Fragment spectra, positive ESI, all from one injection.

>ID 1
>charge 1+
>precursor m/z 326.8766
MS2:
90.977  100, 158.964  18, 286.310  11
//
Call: Reads as salt cluster ion (C2H6O6Cl2Na4K+). Confidence 0.97. Elutes at 563 s.

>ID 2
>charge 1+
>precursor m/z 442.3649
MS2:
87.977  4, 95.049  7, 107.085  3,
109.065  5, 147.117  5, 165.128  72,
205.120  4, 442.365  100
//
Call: Fragments with one fitting formula: 165.128 C11H17O+, 147.117 C11H15+, 109.065 C7H9O+, 95.049 C6H7O+. Elutes at 564 s.

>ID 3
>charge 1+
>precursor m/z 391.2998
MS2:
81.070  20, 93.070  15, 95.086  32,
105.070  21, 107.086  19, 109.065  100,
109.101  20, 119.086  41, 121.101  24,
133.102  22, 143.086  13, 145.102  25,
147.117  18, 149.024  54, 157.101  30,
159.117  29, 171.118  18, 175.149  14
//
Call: Fragments with one fitting formula: 171.118 C13H15+, 159.117 C12H15+, 157.101 C12H13+, 147.117 C11H15+, 145.102 C11H13+, 143.086 C11H11+, 133.102 C10H13+, 121.101 C9H13+, 119.086 C9H11+, 109.101 C8H13+, 109.065 C7H9O+, 107.086 C8H11+, 105.070 C8H9+, 95.086 C7H11+, 93.070 C7H9+, 81.070 C6H9+. Elutes at 568 s.

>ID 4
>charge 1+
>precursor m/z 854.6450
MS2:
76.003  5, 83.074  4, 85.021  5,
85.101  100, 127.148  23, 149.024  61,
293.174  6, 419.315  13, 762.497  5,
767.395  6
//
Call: Fragments with one fitting formula: 127.148 C9H19+, 85.101 C6H13+. Elutes at 576 s.

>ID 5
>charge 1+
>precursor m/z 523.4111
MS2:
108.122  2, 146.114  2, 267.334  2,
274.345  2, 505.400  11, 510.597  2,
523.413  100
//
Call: Tentative composition C30H55N2O5+. Elutes at 581 s.

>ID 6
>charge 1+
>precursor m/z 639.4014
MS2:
162.102  13, 243.100  9 = C13H16NaO3+, 261.146  18 = C14H22NaO3+,
335.159  9, 395.220  10 = C23H32NaO4+, 431.256  14 = C27H36NaO3+,
441.297  9 = C26H42NaO4+ (loss of C14H14O), 487.283  7, 547.341  9,
639.401  100 = C40H56NaO5+ precursor
//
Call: Likely formula C40H56O5 ([M+Na]+, ion C40H56NaO5+). Another ion of the same compound would help confirm this. Confidence 0.72. Elutes at 582 s.

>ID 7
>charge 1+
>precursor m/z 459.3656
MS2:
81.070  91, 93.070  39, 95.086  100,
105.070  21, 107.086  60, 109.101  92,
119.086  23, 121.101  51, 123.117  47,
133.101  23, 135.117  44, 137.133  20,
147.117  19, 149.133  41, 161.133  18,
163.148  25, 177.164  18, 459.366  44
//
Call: Candidate ion formulas, none certain: C30H51OS+, score 0.87. Under C30H51OS+: fragments: 177.164 C13H21+, 163.148 C12H19+, 161.133 C12H17+, 149.133 C11H17+, 147.117 C11H15+, 137.133 C10H17+, 135.117 C10H15+, 133.101 C10H13+, 123.117 C9H15+, 121.101 C9H13+, 119.086 C9H11+, 109.101 C8H13+, 107.086 C8H11+, 105.070 C8H9+, 95.086 C7H11+, 93.070 C7H9+, 81.070 C6H9+. Elutes at 583 s.

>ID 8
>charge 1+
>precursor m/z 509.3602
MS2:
176.981  2, 232.113  4, 234.178  2,
243.012  2, 392.276  2, 441.298  24 = C26H42NaO4+ (loss of C5H8),
442.861  2, 509.360  100 = C31H50NaO4+ precursor
//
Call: Likely formula C31H50O4 ([M+Na]+, ion C31H50NaO4+). Another ion of the same compound would help confirm this. Confidence 0.83. Elutes at 586 s.

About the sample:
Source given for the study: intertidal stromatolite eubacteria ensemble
Acquired on: Q Exactive
Study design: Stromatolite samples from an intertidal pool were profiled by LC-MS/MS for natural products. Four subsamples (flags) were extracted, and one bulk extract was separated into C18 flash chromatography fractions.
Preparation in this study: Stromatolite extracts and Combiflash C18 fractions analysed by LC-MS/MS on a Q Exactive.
Setting: intertidal pool
Study: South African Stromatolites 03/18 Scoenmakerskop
